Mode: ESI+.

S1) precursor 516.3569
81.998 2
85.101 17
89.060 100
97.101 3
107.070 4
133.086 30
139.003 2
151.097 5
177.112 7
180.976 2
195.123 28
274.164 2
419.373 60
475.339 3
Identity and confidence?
Tentatively CCCCCCCCCCCCCCCCOCCOCCOCCOCCOS(=O)(=O)O or a related isomer (C24H50O8S, [M+NH4]+). Eluted at 8.1 min.
Possible structures for C24H50O8S [M+NH4]+ (probability): CCCCCCCCCCCCCCCCOCCOCCOCCOCCOS(=O)(=O)O, p=0.66; other, p=0.34
Peak assignments: 419.373 C24H51O5+ (H3NO3S lost); 195.123 C8H19O5+; 177.112 C8H17O4+; 151.097 C6H15O4+; 133.086 C6H13O3+; 107.070 C4H11O3+; 89.060 C4H9O2+; 85.101 C6H13+

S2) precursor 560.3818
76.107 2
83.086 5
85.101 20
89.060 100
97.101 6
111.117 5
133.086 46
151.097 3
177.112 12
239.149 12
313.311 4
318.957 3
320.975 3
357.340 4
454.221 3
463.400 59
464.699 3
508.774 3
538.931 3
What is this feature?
Tentatively CCCCCCCCCCCCCCCCOCCOCCOCCOCCOCCOS(=O)(=O)O or a related isomer (C26H54O9S, [M+NH4]+). Likely class: Organic sulfuric acids and derivatives. Eluted at 8.2 min.
Possible structures for C26H54O9S [M+NH4]+ (probability): CCCCCCCCCCCCCCCCOCCOCCOCCOCCOCCOS(=O)(=O)O, p=0.52; CCCCCCCCC(CCCCCC)COCCOCCOCCOCCOCCOS(=O)(=O)O, p=0.05; other, p=0.43
Peak assignments: 463.400 C26H55O6+ (H3NO3S lost); 313.311 C20H41O2+; 239.149 C10H23O6+; 177.112 C8H17O4+; 133.086 C6H13O3+; 111.117 C8H15+; 97.101 C7H13+; 89.060 C4H9O2+; 85.101 C6H13+; 83.086 C6H11+

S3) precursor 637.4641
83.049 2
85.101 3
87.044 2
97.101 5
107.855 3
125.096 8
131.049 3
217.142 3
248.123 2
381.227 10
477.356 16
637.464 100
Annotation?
Best ion formula, uncertain: C35H66NaO8+. Eluted at 8.3 min.
Peak assignments: 637.464 C35H66NaO8+ precursor; 477.356 C27H50NaO5+ (C8H16O3 lost); 131.049 C9H7O+; 125.096 C8H13O+; 97.101 C7H13+; 87.044 C4H7O2+; 85.101 C6H13+; 83.049 C5H7O+

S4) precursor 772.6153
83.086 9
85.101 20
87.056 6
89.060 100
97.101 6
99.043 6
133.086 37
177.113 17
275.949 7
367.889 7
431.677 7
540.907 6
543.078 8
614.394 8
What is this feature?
Tentatively CCCCCCCCCCCCCCCCCCOCCOCCOCCOCCOCCOCCOCCOCCOCCOCCOCCO or a related isomer (C40H82O12, [M+NH4]+). Likely class: Organooxygen compounds. Eluted at 8.3 min.
Possible structures for C40H82O12 [M+NH4]+ (probability): CCCCCCCCCCCCCCCCCCOCCOCCOCCOCCOCCOCCOCCOCCOCCOCCOCCO, p=0.54; other, p=0.46
Peak assignments: 177.113 C8H17O4+; 133.086 C6H13O3+; 99.043 C5H7O2+; 97.101 C7H13+; 89.060 C4H9O2+; 85.101 C6H13+; 83.086 C6H11+

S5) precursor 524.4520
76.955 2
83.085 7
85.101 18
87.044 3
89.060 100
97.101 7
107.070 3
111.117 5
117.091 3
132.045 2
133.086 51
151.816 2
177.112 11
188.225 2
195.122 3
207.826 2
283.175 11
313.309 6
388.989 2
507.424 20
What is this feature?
Tentatively CCCCCCCCCCCCCCCCOCCOCCOCCOCCOCCOCCO or a related isomer (C28H58O7, [M+NH4]+). Likely class: Organooxygen compounds. Eluted at 8.3 min.
Possible structures for C28H58O7 [M+NH4]+ (probability): CCCCCCCCCCCCCCCCOCCOCCOCCOCCOCCOCCO, p=0.57; other, p=0.43
Peak assignments: 507.424 C28H59O7+ (NH3 lost); 283.175 C12H27O7+; 111.117 C8H15+; 97.101 C7H13+; 85.101 C6H13+; 83.085 C6H11+

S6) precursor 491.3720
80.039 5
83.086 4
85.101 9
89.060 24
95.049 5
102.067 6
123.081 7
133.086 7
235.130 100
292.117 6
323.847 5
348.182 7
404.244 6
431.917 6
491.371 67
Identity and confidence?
Best ion formula, uncertain: C28H52NaO5+. A better scan would help confirm this. Eluted at 8.3 min.
Peak assignments: 491.371 C28H52NaO5+ precursor; 235.130 C12H20NaO3+; 123.081 C8H11O+; 95.049 C6H7O+; 85.101 C6H13+; 83.086 C6H11+

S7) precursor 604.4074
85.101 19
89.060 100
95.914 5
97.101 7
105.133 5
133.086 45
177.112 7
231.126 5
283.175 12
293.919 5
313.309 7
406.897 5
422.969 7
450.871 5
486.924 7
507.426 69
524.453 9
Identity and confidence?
Tentatively CCCCCCCCCCCCCCCCOCCOCCOCCOCCOCCOCCOS(=O)(=O)O or a related isomer (C28H58O10S, [M+NH4]+). Likely class: Organic sulfuric acids and derivatives. Eluted at 8.4 min.
Possible structures for C28H58O10S [M+NH4]+ (probability): CCCCCCCCCCCCCCCCOCCOCCOCCOCCOCCOCCOS(=O)(=O)O, p=0.69; other, p=0.31
Peak assignments: 507.426 C28H59O7+ (H3NO3S lost); 313.309 C20H41O2+; 283.175 C12H27O7+; 177.112 C8H17O4+; 133.086 C6H13O3+; 97.101 C7H13+; 89.060 C4H9O2+; 85.101 C6H13+

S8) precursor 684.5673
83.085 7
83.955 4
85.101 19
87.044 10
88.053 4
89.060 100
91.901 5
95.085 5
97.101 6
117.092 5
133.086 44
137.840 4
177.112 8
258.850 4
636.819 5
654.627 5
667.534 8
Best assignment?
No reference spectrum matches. Formula: undetermined. Low-mass fragments fit 133.086 C6H13O3+, 117.092 C6H13O2+, 97.101 C7H13+, 89.060 C4H9O2+, 87.044 C4H7O2+, 85.101 C6H13+, 83.085 C6H11+. Eluted at 8.4 min.

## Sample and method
Organism listed for the study: Homo sapiens
Instrument: Q Exactive
Setting: house
Extract: ethanol
Material: surface swab
Project: Homechem LCMS data
